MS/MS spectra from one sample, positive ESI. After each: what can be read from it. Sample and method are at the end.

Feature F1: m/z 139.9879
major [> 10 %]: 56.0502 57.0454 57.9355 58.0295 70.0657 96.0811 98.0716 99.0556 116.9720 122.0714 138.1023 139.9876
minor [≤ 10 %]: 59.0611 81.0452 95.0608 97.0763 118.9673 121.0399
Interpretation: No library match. No formula scored well. Retention time: 5.5 min.

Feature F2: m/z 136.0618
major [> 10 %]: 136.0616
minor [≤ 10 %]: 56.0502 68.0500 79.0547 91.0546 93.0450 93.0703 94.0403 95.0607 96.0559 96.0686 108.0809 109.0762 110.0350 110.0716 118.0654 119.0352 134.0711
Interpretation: The ion is C5H6N5+. Retention time: 5.5 min.

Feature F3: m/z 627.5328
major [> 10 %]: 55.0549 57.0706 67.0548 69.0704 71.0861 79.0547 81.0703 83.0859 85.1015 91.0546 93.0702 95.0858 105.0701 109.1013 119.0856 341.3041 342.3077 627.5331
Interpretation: Ion formula probably C41H71O4+. Retention time: 5.5 min.
Annotated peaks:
- 55.0549: C4H7+
- 57.0706: C4H9+
- 67.0548: C5H7+
- 69.0704: C5H9+
- 71.0861: C5H11+
- 79.0547: C6H7+
- 81.0703: C6H9+
- 83.0859: C6H11+
- 85.1015: C6H13+
- 91.0546: C7H7+
- 93.0702: C7H9+
- 95.0858: C7H11+
- 105.0701: C8H9+
- 109.1013: C8H13+
- 119.0856: C9H11+
- 341.3041: C21H41O3+
- 627.5331: C41H71O4+ precursor

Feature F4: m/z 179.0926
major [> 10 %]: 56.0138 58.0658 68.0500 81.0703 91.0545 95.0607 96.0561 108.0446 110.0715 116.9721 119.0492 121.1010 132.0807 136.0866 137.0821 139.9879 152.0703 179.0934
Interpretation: Ion formula probably C8H11N4O+. Retention time: 5.5 min.
Annotated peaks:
- 56.0138: C2H2NO+
- 58.0658: C3H8N+
- 68.0500: C4H6N+
- 81.0703: C6H9+ (loss of C2H2N4O)
- 95.0607: C5H7N2+ (loss of C3H4N2O)
- 96.0561: C4H6N3+ (loss of C4H5NO)
- 108.0446: C6H6NO+ (loss of C2H5N3)
- 110.0715: C5H8N3+ (loss of C3H3NO)
- 136.0866: C7H10N3+ (loss of HNCO)
- 137.0821: C6H9N4+ (loss of C2H2O)
- 152.0703: C6H8N4O+•
- 179.0934: C8H11N4O+ precursor
Structure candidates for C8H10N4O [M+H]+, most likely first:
- 0.05 CC(=O)Nc1c(C#N)c(C)nn1C (in silico)
- 0.05 Cc1nc(N)nc2c1CCC(=O)N2
- 0.90 other

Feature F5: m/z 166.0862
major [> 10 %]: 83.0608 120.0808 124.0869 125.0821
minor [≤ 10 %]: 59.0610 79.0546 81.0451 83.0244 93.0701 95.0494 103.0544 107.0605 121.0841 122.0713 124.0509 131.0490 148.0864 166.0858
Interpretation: [M+H]+ of C9H11NO2, probably Phenylalanine, NC(Cc1ccccc1)C(=O)O. Likely class: Carboxylic acids and derivatives. Retention time: 5.5 min.
Annotated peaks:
- 95.0494: C6H7O+ (loss of C3H5NO)
- 103.0544: C8H7+ (loss of CH5NO2)
- 120.0808: C8H10N+ phenylalanine immonium
- 166.0858: C9H12NO2+ precursor
Structure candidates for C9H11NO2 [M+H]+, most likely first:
- 0.87 Phenylalanine, NC(Cc1ccccc1)C(=O)O
- 0.13 other

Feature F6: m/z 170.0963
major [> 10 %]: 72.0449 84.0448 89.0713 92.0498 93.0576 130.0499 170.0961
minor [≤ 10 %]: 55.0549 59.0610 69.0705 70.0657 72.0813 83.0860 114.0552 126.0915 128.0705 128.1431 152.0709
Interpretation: The ion is C12H12N+. Retention time: 5.5 min.

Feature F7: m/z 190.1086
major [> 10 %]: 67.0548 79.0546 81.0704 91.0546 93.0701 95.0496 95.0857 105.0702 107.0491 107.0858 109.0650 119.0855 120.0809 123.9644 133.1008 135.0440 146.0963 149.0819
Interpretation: The ion is C9H12N5+. This scan alone may not settle the call. Retention time: 5.5 min.
Annotated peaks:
- 67.0548: C5H7+
- 79.0546: C6H7+
- 81.0704: C6H9+
- 149.0819: C7H9N4+ (loss of C2H3N)

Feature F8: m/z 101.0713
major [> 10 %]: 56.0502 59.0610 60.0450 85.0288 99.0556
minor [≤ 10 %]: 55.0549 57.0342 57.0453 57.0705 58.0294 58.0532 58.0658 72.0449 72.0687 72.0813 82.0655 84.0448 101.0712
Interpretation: Likely formula C4H8N2O ([M+H]+, ion C4H9N2O+). Retention time: 5.4 min.
Annotated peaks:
- 56.0502: C3H6N+ (loss of CH3NO)
- 58.0294: C2H4NO+ (loss of C2H5N)
- 58.0658: C3H8N+ (loss of HNCO)
- 59.0610: C2H7N2+ (loss of C2H2O)
- 60.0450: C2H6NO+ (loss of C2H3N)
- 72.0449: C3H6NO+ (loss of CH3N)
- 101.0712: C4H9N2O+ precursor

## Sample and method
Organism or sample type: Mus musculus
Mass spectrometer: Q Exactive Plus
Run details: strain: C3H/HeJ; method: C8 column, positive mode, Q Exactive Plus; treatment: infected, vehicle (water); health: acute Chagas disease; material: liver; time: 17 days after infection
Project: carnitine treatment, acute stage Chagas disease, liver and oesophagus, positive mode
